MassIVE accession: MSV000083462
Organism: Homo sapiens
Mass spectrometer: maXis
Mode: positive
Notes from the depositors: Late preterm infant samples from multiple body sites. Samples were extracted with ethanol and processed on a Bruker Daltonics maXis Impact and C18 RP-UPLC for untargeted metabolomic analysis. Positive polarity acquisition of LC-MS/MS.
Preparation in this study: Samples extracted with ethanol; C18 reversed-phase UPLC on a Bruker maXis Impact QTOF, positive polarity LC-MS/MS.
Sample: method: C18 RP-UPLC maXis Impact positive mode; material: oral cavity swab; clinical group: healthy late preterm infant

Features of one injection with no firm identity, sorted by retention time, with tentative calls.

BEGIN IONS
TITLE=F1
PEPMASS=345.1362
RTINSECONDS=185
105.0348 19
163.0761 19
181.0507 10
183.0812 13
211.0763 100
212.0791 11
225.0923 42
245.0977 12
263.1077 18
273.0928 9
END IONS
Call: Neutral losses: C6H10O5 to 183.0812. Ion C19H21O6+, likely [M+H]+ of C19H20O6; structure open. This scan alone may not settle the call. Estimated probability 0.91.
Candidates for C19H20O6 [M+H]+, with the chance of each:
carpinontriol B, O=C1CCc2ccc(O)c(c2)-c2cc(ccc2O)CC(O)C(O)C1O, p=13%
Carpinontriol A, O=C1CC(O)C(O)Cc2ccc(O)c(c2)-c2cc(ccc2O)CC1O, p=10%
O=C1CC(O)Cc2ccc(O)c(c2)-c2cc(ccc2O)CC(O)C1O, p=4%
not listed, p=73%

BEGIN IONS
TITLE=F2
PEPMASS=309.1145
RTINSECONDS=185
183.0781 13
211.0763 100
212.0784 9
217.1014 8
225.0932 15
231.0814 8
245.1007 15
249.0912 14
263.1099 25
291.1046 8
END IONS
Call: Neutral losses: CH2O2 to 263.1099, C2H4O2 to 249.0912, CH2O2 + H2O to 245.1007. Ion C19H17O4+, likely [M+H]+ of C19H16O4; structure open. This scan alone may not settle the call. Estimated probability 0.71.
Candidates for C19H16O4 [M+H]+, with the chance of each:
O=C1C=CC(=O)Cc2ccc(O)c(c2)-c2cc(ccc2O)CC1 (in silico), p=8%
O=C1C=Cc2ccc(O)c(c2)-c2cc(ccc2O)CCC(=O)C1 (in silico), p=3%
not listed, p=89%

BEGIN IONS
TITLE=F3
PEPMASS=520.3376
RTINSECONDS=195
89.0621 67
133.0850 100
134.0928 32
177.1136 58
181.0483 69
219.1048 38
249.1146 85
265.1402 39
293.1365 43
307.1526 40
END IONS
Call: Ion formula C22H50NO12+; adduct and structure open. This scan alone may not settle the call.

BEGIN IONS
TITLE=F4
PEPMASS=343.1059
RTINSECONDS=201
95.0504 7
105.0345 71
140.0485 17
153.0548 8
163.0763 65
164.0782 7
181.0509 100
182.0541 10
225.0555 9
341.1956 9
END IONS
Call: Neutral losses: C6H10O5 to 181.0509. Fragment formulas: 225.0555 C14H9O3+, 181.0509 C9H9O4+, 163.0763 C10H11O2+, 105.0345 C7H5O+. [M+H-H2O]+ of C15H20O10; a weak lead is COc1cc(C(=O)OCC2OC(O)C(O)C(O)C2O)cc(OC)c1O or something close to it. Estimated probability 0.51.
Candidates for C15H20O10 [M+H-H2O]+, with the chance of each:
COc1cc(C(=O)OCC2OC(O)C(O)C(O)C2O)cc(OC)c1O, p=30%
Benzoic acid + 1O, 2MeO, O-Hex, COc1cc(C(=O)OC2OC(CO)C(O)C(O)C2O)cc(OC)c1O, p=8%
COc1cc(C(=O)OC2C(O)OC(CO)C(O)C2O)cc(OC)c1O, p=5%
COc1cc(C(=O)OC2C(O)C(O)OC(CO)C2O)cc(OC)c1O (in silico), p=4%
not listed, p=53%

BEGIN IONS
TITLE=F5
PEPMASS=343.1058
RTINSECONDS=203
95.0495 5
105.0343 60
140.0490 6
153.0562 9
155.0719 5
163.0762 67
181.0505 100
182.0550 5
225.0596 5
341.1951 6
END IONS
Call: Neutral losses: C6H10O5 to 181.0505. Fragment formulas: 181.0505 C9H9O4+, 163.0762 C10H11O2+, 153.0562 C8H9O3+, 105.0343 C7H5O+. [M+H-H2O]+ of C15H20O10; a weak lead is COc1cc(C(=O)OCC2OC(O)C(O)C(O)C2O)cc(OC)c1O or something close to it. Estimated probability 0.51.
Candidates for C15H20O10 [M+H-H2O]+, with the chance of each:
COc1cc(C(=O)OCC2OC(O)C(O)C(O)C2O)cc(OC)c1O, p=30%
Benzoic acid + 1O, 2MeO, O-Hex, COc1cc(C(=O)OC2OC(CO)C(O)C(O)C2O)cc(OC)c1O, p=8%
COc1cc(C(=O)OC2C(O)OC(CO)C(O)C2O)cc(OC)c1O, p=5%
COc1cc(C(=O)OC2C(O)C(O)OC(CO)C2O)cc(OC)c1O (in silico), p=4%
not listed, p=53%

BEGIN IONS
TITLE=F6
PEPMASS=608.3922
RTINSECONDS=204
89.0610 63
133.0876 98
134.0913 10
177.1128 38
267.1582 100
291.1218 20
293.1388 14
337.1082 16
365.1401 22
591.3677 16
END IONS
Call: Neutral losses: NH3 to 591.3677. Fragments: 267.1582 C15H23O4+, 177.1128 C8H17O4+, 133.0876 C6H13O3+, 89.0610 C4H9O2+. [M+NH4]+ of C26H54O14; best candidate, uncertain: HO-PEG13-OH, OCCOCCOCCOCCOCCOCCOCCOCCOCCOCCOCCOCCOCCO. Estimated probability 0.65.
Candidates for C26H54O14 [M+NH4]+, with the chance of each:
HO-PEG13-OH, OCCOCCOCCOCCOCCOCCOCCOCCOCCOCCOCCOCCOCCO, p=65%
not listed, p=35%

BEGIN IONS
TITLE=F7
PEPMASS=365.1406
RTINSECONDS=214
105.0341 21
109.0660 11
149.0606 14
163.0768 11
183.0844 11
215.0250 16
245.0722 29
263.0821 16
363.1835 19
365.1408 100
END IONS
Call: Ion formula probably C20H22NaO5+. This scan alone may not settle the call.

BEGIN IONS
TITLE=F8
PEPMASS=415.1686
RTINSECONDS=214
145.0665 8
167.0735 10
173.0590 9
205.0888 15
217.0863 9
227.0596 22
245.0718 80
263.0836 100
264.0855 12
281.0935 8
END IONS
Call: Likely metal adduct ion. Estimated probability 0.81.

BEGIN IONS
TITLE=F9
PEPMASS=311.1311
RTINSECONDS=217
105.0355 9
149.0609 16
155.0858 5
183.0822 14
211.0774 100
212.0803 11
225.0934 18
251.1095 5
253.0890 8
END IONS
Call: Candidate ion formulas, none certain: C16H23O4S+ (score 0.28, explains 88%).

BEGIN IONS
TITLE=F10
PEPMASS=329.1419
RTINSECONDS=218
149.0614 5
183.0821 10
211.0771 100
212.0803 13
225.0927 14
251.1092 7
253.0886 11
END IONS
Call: Neutral losses: C6H10O4 to 183.0821. Ion formula probably C19H21O5+. This scan alone may not settle the call. Estimated probability 0.61.
Candidates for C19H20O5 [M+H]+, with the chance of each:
O=C1CCc2ccc(O)c(c2)-c2cc(ccc2O)CC(O)C(O)C1, p=6%
Casuarinondiol, O=C1CCC(O)Cc2ccc(O)c(c2)-c2cc(ccc2O)CC1O, p=4%
O=C1CCc2ccc(O)c(c2)-c2cc(ccc2O)CC(O)CC1O, p=3%
not listed, p=87%

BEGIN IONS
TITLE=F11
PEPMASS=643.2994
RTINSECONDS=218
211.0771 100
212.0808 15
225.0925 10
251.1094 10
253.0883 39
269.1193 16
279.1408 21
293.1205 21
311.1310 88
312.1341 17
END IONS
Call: Candidate ion formulas, none certain: C31H47O14+ (score 0.11, explains 100%).

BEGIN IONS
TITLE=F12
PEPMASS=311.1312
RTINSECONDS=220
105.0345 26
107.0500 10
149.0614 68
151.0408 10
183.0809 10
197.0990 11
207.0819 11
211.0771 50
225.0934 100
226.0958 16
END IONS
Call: Ion formula probably C19H19O4+. This scan alone may not settle the call. Estimated probability 0.79.

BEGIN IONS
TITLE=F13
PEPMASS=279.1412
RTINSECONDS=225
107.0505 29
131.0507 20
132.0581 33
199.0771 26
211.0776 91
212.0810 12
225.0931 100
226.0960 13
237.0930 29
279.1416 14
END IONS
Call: Neutral losses: C3H6 to 237.0930, C5H8 to 211.0776. Assigned ions: 237.0930 C16H13O2+, 225.0931 C15H13O2+, 211.0776 C14H11O2+, 199.0771 C13H11O2+, 131.0507 C9H7O+, 107.0505 C7H7O+. Ion C19H19O2+, likely [M+H]+ of C19H18O2; structure open. Estimated probability 0.87.
Candidates, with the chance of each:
Oc1ccc2cc1Oc1ccc(cc1)CCC=CC=CC2 as [M+H]+, p=30%
Oc1ccc2cc1Oc1ccc(cc1)CCC=CC(O)CC2 as [M+H-H2O]+, p=5%
not listed, p=65%

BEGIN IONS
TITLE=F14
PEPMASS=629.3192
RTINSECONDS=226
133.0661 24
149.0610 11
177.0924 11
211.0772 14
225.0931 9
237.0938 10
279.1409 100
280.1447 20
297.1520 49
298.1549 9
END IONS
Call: Candidate ion formulas, none certain: C31H49O13+ (score 0.15, explains 96%).

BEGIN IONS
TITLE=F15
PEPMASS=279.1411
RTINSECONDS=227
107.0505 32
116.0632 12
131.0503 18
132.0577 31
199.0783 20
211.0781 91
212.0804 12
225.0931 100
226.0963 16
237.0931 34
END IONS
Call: Neutral losses: C3H6 to 237.0931, C5H8 to 211.0781. Fragment formulas: 237.0931 C16H13O2+, 225.0931 C15H13O2+, 107.0505 C7H7O+. Ion C19H19O2+, likely [M+H]+ of C19H18O2; structure open. Estimated probability 0.86.
Candidates, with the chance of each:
Oc1ccc2cc1Oc1ccc(cc1)CCC=CC=CC2 as [M+H]+, p=30%
Oc1ccc2cc1Oc1ccc(cc1)CCC=CC(O)CC2 as [M+H-H2O]+, p=5%
not listed, p=65%

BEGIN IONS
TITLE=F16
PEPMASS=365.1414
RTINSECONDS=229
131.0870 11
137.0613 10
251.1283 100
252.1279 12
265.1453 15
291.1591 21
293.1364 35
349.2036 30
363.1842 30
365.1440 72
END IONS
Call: Not annotated.

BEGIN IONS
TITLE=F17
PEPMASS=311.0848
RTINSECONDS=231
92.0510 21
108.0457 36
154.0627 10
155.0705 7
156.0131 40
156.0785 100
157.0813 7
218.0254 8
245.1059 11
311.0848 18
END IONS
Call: [M+H]+ of C12H14N4O4S; best candidate, uncertain: Sulfadimethoxine, COc1cc(NS(=O)(=O)c2ccc(N)cc2)nc(OC)n1. This scan alone may not settle the call. Estimated probability 0.59.
Candidates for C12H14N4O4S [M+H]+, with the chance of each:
Sulfadimethoxine, COc1cc(NS(=O)(=O)c2ccc(N)cc2)nc(OC)n1, p=59%
sulphamoprine, COc1cc(OC)nc(NS(=O)(=O)c2ccc(N)cc2)n1, p=7%
Sulfadoxine, COc1ncnc(NS(=O)(=O)c2ccc(N)cc2)c1OC, p=4%
not listed, p=30%

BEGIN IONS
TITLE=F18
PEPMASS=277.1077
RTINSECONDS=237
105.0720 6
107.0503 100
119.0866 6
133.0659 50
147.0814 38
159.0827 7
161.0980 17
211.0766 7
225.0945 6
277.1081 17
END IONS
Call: Ion formula probably C13H18NaO5+. This scan alone may not settle the call. Estimated probability 0.57.

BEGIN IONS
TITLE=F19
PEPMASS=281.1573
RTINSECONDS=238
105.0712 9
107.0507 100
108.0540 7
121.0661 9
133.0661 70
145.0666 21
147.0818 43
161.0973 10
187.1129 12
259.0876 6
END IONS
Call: Candidate ion formulas, none certain: C16H25O2S+ (score 0.39, explains 77%).

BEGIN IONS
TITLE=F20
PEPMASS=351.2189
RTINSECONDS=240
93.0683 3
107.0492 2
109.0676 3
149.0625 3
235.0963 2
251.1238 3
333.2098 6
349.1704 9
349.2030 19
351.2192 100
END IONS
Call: Neutral losses: H2O to 333.2098. Ion formula probably C20H31O5+. This scan alone may not settle the call.

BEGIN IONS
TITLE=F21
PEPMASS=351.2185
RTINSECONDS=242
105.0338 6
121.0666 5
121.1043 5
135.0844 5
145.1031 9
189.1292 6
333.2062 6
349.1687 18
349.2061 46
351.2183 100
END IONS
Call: Neutral losses: H2O to 333.2062. Ion formula probably C20H31O5+. This scan alone may not settle the call.

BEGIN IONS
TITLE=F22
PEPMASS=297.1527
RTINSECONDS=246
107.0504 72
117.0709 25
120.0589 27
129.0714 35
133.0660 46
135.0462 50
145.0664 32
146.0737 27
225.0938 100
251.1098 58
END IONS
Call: Neutral losses: C2H6O to 251.1098. Candidate ion formulas, none certain: C16H25O3S+ (score 0.39, explains 93%).

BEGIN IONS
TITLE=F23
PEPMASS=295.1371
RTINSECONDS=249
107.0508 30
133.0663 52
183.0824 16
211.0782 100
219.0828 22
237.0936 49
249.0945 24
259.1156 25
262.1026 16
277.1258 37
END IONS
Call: Neutral losses: H2O to 277.1258, 2 H2O to 259.1156, C2H6O to 249.0945. Candidate ion formulas, none certain: C16H23O3S+ (score 0.39, explains 90%).

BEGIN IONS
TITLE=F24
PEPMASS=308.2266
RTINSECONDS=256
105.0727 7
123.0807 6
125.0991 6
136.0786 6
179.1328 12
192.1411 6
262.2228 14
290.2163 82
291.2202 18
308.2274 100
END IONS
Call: Neutral losses: H2O to 290.2163, CH2O2 to 262.2228. Candidate ion formulas, none certain: C15H34NO3S+ (score 0.10, explains 79%).

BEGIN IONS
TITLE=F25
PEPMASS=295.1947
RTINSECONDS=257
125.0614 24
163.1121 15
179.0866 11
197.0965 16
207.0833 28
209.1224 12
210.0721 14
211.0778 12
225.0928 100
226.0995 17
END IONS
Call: Small ions: 125.0614 C7H9O2+.

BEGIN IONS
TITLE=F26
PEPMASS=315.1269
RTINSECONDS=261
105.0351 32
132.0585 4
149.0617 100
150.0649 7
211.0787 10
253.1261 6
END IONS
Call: Assigned ions: 149.0617 C9H9O2+, 105.0351 C7H5O+. [M+H]+ of C18H18O5; probably Diethylene glycol dibenzoate, O=C(OCCOCCOC(=O)c1ccccc1)c1ccccc1 or a near isomer. Estimated probability 0.87.
Candidates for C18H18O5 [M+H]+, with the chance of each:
Diethylene glycol dibenzoate, O=C(OCCOCCOC(=O)c1ccccc1)c1ccccc1, p=47%
not listed, p=53%

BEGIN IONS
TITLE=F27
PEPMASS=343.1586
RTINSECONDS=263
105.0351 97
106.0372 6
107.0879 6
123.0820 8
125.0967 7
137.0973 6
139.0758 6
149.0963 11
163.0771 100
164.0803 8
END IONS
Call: Ion formula probably C18H20FN4O2+. This scan alone may not settle the call. Estimated probability 0.72.

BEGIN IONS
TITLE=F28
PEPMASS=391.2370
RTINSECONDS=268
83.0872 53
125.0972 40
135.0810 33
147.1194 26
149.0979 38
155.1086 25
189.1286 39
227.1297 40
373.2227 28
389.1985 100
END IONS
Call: Ion formula probably C19H35O8+. This scan alone may not settle the call. Estimated probability 0.77.

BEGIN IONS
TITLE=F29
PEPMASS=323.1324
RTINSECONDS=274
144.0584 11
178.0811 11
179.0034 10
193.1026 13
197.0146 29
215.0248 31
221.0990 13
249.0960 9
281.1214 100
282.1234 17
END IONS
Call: Probably not a sample metabolite as such: calcium adduct ion, CaC17H24O2Na+. Estimated probability 0.56.

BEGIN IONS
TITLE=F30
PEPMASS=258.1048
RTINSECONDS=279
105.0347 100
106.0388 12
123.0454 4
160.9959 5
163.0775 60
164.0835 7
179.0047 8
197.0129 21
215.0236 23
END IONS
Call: Probably not a sample metabolite as such: calcium adduct ion, CaC10H20NO4+. Estimated probability 0.52.

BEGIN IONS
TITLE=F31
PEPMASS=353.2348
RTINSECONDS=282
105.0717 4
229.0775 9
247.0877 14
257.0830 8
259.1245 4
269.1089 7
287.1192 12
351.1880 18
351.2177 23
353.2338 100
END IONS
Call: Ion formula probably C20H33O5+. This scan alone may not settle the call.

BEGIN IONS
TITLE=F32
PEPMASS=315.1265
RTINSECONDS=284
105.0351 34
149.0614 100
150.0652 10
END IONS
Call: Main product ions: 149.0614 C9H9O2+, 105.0351 C7H5O+. [M+H]+ of C18H18O5; best candidate, uncertain: Diethylene glycol dibenzoate, O=C(OCCOCCOC(=O)c1ccccc1)c1ccccc1. Estimated probability 0.56.
Candidates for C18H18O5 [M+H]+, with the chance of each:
Diethylene glycol dibenzoate, O=C(OCCOCCOC(=O)c1ccccc1)c1ccccc1, p=56%
not listed, p=44%

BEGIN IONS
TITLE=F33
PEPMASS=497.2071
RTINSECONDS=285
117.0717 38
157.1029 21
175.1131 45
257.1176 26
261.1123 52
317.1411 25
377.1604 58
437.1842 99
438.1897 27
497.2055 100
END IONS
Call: Neutral losses: C2H4O2 to 437.1842, C6H12O6 to 317.1411.

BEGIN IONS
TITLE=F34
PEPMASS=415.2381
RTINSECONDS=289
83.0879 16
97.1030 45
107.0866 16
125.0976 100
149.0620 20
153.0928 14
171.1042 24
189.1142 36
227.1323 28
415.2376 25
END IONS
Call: Fragments: 189.1142 C9H17O4+, 125.0976 C8H13O+, 107.0866 C8H11+, 97.1030 C7H13+. Ion formula probably C21H35O8+. Estimated probability 0.67.
